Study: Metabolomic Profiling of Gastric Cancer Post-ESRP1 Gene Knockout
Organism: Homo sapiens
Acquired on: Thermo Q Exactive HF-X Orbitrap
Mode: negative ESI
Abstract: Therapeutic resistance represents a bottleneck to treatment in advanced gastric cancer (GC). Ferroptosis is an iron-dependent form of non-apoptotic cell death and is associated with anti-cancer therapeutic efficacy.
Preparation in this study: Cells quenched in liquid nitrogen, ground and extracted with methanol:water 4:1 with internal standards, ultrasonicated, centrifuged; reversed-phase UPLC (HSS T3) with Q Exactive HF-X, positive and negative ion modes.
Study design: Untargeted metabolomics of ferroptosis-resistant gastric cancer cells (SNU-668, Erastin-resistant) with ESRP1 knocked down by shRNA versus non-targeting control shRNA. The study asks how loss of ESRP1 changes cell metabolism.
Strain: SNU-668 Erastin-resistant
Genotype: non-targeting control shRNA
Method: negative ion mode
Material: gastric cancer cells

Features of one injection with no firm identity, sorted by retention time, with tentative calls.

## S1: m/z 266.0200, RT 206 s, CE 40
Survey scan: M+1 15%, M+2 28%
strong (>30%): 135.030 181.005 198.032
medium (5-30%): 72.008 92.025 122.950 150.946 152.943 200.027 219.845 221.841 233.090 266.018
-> Best ion formula, uncertain: C10H10ClNNaO4-. Another ion of the same compound would help confirm this.

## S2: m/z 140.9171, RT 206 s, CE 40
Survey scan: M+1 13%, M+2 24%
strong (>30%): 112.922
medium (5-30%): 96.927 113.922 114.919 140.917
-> Likely inorganic or metal-containing ion. (p = 0.80)

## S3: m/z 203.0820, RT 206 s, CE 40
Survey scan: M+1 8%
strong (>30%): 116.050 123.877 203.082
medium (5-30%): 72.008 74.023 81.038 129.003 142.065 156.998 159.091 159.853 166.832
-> Likely Tryptophan, NC(Cc1c[nH]c2ccccc12)C(=O)O (C11H12N2O2, [M-H]-). Likely class: Indoles and derivatives. This scan alone may not settle the call. (p = 0.77).
Peak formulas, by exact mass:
72.008 = C2H2NO2- (C9H9N lost)
74.023 = C2H4NO2- glycinate
116.050 = C8H6N- (C3H5NO2 lost)
142.065 = C10H8N- (CH3NO2 lost)
159.091 = C10H11N2- (CO2 lost)
203.082 = precursor
Chance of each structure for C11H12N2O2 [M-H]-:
Tryptophan, NC(Cc1c[nH]c2ccccc12)C(=O)O, p=77%
other, p=23%

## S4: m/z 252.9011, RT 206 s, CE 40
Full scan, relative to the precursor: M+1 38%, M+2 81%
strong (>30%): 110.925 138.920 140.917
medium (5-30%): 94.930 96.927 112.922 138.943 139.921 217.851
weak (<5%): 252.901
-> Likely inorganic or metal-containing ion. (p = 0.80)

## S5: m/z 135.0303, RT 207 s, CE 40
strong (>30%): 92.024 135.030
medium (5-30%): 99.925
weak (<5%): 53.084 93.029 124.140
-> Ion formula C4H7O5-; adduct and structure open. May be an in-source fragment. The spectrum may be mixed.

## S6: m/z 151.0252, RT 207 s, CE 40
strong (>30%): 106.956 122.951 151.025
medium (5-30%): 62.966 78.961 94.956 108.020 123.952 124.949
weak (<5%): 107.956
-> Likely inorganic or metal-containing ion. (p = 0.80) The spectrum may be mixed.

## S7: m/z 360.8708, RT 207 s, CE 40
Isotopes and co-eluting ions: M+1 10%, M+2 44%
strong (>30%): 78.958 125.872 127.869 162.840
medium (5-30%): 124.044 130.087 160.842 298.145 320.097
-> Likely inorganic or metal-containing ion. (p = 0.80)

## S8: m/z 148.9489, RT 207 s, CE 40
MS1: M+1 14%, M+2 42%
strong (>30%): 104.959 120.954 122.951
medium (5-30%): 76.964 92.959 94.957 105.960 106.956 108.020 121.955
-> Likely inorganic or metal-containing ion. (p = 0.80)

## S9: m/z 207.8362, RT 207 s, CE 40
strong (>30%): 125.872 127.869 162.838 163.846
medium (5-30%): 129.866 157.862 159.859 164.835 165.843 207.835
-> Likely inorganic or metal-containing ion. (p = 0.80)

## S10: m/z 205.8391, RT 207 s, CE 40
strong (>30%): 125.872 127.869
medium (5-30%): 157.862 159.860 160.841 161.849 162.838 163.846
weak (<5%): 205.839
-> Likely inorganic or metal-containing ion. (p = 0.80)

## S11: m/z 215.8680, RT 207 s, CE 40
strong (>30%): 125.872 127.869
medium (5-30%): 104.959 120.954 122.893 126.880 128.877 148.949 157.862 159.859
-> Likely inorganic or metal-containing ion. (p = 0.80)

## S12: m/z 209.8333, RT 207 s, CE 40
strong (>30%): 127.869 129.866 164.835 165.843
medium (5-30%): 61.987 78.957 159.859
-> Likely inorganic or metal-containing ion. (p = 0.80)

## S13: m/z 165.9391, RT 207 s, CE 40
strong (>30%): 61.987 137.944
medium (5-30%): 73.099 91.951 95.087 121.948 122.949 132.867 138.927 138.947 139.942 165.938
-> Likely inorganic or metal-containing ion. (p = 0.80) The spectrum may be mixed.

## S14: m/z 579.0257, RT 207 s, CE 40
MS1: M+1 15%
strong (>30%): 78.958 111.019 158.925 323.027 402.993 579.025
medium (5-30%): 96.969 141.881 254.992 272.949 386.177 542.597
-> Likely Uridine 5'-diphosphoglucuronic acid, O=C(O)C1OC(OP(=O)(O)OP(=O)(O)OCC2OC(n3ccc(=O)[nH]c3=O)C(O)C2O)C(O)C(O)C1O or a close isomer (C15H22N2O18P2, [M-H]-). Likely class: Pyrimidine nucleotides. (p = 0.89).
Peak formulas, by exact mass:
78.958 = O3P-
96.969 = H2O4P-
111.019 = C4H3N2O2-
323.027 = C9H12N2O9P-
402.993 = C9H13N2O12P2- (C6H8O6 lost)
579.025 = precursor
Chance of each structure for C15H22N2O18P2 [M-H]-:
Uridine 5'-diphosphoglucuronic acid, O=C(O)C1OC(OP(=O)(O)OP(=O)(O)OCC2OC(n3ccc(=O)[nH]c3=O)C(O)C2O)C(O)C(O)C1O, p=89%
other, p=11%

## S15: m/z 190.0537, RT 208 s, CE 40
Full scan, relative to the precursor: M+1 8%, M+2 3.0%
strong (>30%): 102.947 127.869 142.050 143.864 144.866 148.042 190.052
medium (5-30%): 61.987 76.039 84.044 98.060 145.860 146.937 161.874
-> Ion formula C7H12NO3S-; adduct and structure open.
